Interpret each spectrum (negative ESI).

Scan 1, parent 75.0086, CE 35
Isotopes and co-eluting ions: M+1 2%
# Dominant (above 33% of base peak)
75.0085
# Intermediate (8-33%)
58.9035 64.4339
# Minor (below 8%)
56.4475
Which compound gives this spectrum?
Ion formula C2H3O3-; adduct and structure open. A better scan would help confirm this. Observed at 23 s.

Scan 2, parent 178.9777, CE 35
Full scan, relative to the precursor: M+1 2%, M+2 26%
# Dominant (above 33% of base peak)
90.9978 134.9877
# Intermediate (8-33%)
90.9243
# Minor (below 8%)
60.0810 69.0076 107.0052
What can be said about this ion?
Likely inorganic or metal-containing ion. A better scan would help confirm this. Observed at 24 s.

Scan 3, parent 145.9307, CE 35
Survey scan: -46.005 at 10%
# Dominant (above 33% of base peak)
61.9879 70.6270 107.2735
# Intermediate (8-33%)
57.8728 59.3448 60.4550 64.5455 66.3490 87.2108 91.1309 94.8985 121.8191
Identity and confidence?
Likely inorganic or metal-containing ion. A better scan would help confirm this. Observed at 27 s.

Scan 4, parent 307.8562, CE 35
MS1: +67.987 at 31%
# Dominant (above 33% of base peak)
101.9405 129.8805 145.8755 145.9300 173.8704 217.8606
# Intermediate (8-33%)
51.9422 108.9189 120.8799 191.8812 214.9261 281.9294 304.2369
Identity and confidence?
Likely inorganic or metal-containing ion. Observed at 27 s.

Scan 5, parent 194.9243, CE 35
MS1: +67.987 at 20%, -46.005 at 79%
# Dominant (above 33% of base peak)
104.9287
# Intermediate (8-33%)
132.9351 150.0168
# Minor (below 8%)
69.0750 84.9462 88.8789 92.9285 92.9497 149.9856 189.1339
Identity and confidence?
Likely inorganic or metal-containing ion. A better scan would help confirm this. Observed at 28 s.

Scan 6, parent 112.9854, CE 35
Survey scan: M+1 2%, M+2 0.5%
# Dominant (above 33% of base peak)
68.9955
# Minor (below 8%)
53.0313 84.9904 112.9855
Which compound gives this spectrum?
[M-H]- of C2HF3O2; best candidate, uncertain: Trifluoroacetic acid, O=C(O)C(F)(F)F. Class: Carboxylic acids and derivatives. Observed at 28 s.
Structure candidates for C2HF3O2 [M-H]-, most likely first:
- Trifluoroacetic acid, O=C(O)C(F)(F)F 0.60
- not listed 0.40

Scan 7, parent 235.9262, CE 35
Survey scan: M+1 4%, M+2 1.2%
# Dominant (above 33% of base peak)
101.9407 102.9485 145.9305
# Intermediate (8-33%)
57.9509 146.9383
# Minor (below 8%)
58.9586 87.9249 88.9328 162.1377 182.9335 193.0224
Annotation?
Likely inorganic or metal-containing ion. Observed at 28 s.

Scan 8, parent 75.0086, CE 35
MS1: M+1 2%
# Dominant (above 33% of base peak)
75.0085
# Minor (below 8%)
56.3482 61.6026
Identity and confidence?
Ion formula C2H3O3-; adduct and structure open. A better scan would help confirm this. Observed at 29 s.

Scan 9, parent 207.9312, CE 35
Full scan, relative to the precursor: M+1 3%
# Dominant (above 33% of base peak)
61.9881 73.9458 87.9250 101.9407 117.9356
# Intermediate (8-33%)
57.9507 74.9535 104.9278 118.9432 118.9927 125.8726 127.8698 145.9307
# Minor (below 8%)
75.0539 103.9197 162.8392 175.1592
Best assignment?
Likely inorganic or metal-containing ion. Observed at 29 s.

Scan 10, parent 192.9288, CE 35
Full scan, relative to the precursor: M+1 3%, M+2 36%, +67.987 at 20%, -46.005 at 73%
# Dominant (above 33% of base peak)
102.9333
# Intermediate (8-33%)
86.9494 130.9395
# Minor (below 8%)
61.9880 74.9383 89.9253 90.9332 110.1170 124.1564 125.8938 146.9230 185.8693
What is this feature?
Likely inorganic or metal-containing ion. Observed at 29 s.

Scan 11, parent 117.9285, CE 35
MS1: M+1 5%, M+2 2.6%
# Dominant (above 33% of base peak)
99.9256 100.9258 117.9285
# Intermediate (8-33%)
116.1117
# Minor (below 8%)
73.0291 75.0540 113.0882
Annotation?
Likely inorganic or metal-containing ion. Observed at 31 s.

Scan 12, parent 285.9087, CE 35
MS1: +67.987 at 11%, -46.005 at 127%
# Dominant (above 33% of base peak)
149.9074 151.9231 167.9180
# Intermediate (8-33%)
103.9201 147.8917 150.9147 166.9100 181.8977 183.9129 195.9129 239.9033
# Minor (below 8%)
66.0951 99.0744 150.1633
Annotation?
Likely inorganic or metal-containing ion. Observed at 31 s.

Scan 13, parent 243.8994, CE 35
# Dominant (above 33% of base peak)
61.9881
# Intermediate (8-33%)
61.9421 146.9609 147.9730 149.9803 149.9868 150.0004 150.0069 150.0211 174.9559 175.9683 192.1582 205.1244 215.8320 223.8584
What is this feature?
Likely inorganic or metal-containing ion. Observed at 31 s.

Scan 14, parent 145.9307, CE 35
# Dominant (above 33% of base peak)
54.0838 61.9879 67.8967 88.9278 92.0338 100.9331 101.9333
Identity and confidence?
Likely inorganic or metal-containing ion. A better scan would help confirm this. Observed at 32 s.

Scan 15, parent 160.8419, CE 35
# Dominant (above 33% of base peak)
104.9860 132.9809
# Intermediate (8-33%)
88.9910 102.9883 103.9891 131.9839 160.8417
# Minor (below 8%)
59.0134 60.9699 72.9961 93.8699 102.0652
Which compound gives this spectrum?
Likely inorganic or metal-containing ion. The spectrum may be mixed. Observed at 32 s.

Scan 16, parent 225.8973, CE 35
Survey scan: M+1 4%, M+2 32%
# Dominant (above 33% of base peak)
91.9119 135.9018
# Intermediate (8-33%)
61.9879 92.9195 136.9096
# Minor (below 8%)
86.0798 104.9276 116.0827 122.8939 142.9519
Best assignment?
Likely inorganic or metal-containing ion. Observed at 33 s.

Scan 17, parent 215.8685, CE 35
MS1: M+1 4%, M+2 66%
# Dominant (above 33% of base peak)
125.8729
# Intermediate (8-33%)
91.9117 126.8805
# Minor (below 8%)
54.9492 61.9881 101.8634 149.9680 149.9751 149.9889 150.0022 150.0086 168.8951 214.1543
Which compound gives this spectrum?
Likely inorganic or metal-containing ion. Observed at 33 s.

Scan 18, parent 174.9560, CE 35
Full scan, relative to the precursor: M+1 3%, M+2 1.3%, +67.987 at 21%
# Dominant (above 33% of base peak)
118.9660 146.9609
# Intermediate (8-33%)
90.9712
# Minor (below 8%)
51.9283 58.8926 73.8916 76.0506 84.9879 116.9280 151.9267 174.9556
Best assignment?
Likely calcium adduct ion: CaC3H3O6-. Observed at 34 s.

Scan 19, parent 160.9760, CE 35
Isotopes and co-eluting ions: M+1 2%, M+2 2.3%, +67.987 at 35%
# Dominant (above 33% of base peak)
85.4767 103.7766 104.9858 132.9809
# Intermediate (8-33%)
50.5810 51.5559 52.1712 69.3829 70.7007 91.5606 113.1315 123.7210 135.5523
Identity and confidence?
Likely inorganic or metal-containing ion. A better scan would help confirm this. Observed at 34 s.

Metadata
Organism: Vibrio cholerae
Acquired on: Thermo Fusion Orbitrap
This injection: material: bacterial cells; genotype: wild type; method: rp neg; strain: N16961 background; sample source: Bacterial origin
Title: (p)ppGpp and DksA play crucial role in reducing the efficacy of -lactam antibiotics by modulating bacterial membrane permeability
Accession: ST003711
